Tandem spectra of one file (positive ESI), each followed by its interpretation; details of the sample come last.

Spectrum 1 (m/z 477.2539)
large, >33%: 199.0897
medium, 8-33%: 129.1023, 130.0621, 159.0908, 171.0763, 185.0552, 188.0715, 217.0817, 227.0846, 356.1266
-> No confident formula. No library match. Retention time: 4.3 min.

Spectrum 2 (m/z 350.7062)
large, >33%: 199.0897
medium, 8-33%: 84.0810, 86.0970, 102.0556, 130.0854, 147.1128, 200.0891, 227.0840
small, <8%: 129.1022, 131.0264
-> Fragments with one fitting formula: 102.0556 C4H8NO2+, 86.0970 C5H12N+, 84.0810 C5H10N+. No confident formula. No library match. Retention time: 3.7 min.

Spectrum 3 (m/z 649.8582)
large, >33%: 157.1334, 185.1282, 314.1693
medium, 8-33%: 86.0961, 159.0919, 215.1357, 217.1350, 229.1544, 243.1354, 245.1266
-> Fragments with one fitting formula: 86.0961 C5H12N+. No confident formula. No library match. Retention time: 3.9 min.

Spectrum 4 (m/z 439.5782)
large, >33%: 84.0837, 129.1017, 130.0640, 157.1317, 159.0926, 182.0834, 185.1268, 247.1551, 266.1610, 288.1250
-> No confident formula. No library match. Retention time: 3.9 min.

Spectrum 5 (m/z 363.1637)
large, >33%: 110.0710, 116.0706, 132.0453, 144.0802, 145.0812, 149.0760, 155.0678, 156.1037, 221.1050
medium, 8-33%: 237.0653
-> Fragments with one fitting formula: 156.1037 C8H14NO2+, 116.0706 C5H10NO2+. No confident formula. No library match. Retention time: 4.1 min.

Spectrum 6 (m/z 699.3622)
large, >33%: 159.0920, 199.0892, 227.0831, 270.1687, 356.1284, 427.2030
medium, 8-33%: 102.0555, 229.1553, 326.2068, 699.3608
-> Fragments with one fitting formula: 102.0555 C4H8NO2+. No confident formula. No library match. Retention time: 4.2 min.

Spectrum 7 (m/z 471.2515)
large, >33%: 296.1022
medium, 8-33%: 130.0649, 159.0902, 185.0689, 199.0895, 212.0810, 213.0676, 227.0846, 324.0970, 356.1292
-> No confident formula. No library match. Retention time: 4.3 min.

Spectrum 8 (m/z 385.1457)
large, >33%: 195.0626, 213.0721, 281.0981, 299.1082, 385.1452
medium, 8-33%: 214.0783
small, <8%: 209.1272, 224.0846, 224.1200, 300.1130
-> [M+Na]+ of C16H26O9, probably CC(O)CC(=O)OC(C)CC(=O)OC(C)CC(=O)OC(C)CC(=O)O. (p = 0.74). Retention time: 4.1 min.
Assigned peaks: 385.1452 = C16H26NaO9+ precursor; 299.1082 = C12H20NaO7+ (C4H6O2 lost); 281.0981 = C12H18NaO6+; 213.0721 = C8H14NaO5+; 195.0626 = C8H12NaO4+
Chance of each structure for C16H26O9 [M+Na]+: CC(O)CC(=O)OC(C)CC(=O)OC(C)CC(=O)OC(C)CC(=O)O, p=74%; other, p=26%

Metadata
Source given for the study: environmental samples
Instrument: maXis
Study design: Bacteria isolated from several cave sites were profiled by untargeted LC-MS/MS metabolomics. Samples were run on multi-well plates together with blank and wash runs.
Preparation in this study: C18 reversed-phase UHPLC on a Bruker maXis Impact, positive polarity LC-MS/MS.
Setting: cave
Material: bacterial isolate
Dataset: Cave Bacteria Metabolic Profiling
